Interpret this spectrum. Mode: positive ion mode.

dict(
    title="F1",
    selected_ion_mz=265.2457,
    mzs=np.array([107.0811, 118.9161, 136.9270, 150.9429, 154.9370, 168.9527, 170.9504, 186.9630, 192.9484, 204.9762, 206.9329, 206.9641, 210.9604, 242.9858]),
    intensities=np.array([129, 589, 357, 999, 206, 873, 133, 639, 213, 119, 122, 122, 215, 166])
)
No formula scored well. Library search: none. tR 9.7 min.

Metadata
Sample origin: Homo sapiens
Acquired on: maXis
Study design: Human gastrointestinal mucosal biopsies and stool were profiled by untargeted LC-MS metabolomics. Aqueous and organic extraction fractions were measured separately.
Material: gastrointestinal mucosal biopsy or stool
Method: aqueous extract, maXis
Data set: Human dataset
